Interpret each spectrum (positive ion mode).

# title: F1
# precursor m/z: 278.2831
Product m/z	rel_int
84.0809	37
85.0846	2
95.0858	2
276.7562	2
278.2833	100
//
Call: Ion formula C19H36N+; adduct and structure open. This scan alone may not settle the call. RT 513 s.
Ranked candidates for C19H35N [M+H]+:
0.16 Perhexiline, C1CCC(C(CC2CCCCN2)C2CCCCC2)CC1
0.07 C=CCCCCCCCC1CCC2CCCCC(C)N12
0.04 277D 2,5-Pyrrolidine trans, C=CCCCCCCCC1CCC(CCCCC=C)N1
0.73 other

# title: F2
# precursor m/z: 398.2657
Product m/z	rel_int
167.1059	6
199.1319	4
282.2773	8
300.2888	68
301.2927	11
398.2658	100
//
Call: Mass differences fit H3PO4 to 300.2888. Ion C18H41NO6P+, likely [M+H]+ of C18H40NO6P; structure open. RT 513 s.

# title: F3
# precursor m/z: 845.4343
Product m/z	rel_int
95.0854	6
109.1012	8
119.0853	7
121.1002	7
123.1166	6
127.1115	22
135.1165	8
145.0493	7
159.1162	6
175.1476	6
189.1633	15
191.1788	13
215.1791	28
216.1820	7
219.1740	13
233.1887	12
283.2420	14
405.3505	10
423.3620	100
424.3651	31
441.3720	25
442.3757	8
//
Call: Fragments: 423.3620 C30H47O+, 215.1791 C16H23+. Ion formula probably C42H69O15S+. RT 515 s.

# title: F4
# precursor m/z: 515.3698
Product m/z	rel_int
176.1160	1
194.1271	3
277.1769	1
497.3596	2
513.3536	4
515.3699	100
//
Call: Mass differences fit H2O to 497.3596. Ion formula probably C30H52NaO5+. RT 518 s.
Ranked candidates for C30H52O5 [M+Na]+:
0.19 CC(C)=CCCC(C)=CCCC(C)(O)C1CCC(C2(C)CCC(C3(C)CCC(C(C)(C)O)O3)O2)O1
0.81 other

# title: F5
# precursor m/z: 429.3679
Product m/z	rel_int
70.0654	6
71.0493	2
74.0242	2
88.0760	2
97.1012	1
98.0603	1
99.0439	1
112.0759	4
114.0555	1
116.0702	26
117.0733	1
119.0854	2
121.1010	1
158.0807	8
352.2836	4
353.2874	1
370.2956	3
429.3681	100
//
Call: Mass differences fit C3H9N to 370.2956. Peaks explained: 158.0807 C7H12NO3+, 116.0702 C5H10NO2+, 70.0654 C4H8N+. Ion formula probably C24H49N2O4+. RT 518 s.

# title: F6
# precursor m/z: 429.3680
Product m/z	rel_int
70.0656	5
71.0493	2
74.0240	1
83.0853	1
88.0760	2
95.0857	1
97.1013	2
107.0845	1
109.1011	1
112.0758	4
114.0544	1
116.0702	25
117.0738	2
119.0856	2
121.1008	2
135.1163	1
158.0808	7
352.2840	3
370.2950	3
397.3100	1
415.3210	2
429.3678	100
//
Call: Mass differences fit C3H9N to 370.2950. Fragment formulas: 370.2950 C21H40NO4+, 352.2840 C21H38NO3+, 158.0808 C7H12NO3+, 116.0702 C5H10NO2+, 112.0758 C6H10NO+, 70.0656 C4H8N+. Ion formula probably C24H49N2O4+. Likely class: Carboxylic acids and derivatives. RT 520 s.

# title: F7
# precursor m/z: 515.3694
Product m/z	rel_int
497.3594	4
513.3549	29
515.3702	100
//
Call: Mass differences fit H2O to 497.3594. Ion formula probably C30H52NaO5+. This scan alone may not settle the call. RT 526 s.

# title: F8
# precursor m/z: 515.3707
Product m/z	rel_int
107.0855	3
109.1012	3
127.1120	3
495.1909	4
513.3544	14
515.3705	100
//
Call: Ion formula probably C30H52NaO5+. RT 530 s.

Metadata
Sample origin: Lamellodysidea (sponge)
Study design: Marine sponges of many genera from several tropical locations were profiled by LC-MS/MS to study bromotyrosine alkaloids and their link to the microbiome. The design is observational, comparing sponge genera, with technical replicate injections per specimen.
Sample: method: C18 reversed phase, positive ESI, Bruker ImpactII Qq-TOF; setting: Solomon Islands; material: frozen sponge tissue; extract: dichloromethane-methanol (1:1)
Study: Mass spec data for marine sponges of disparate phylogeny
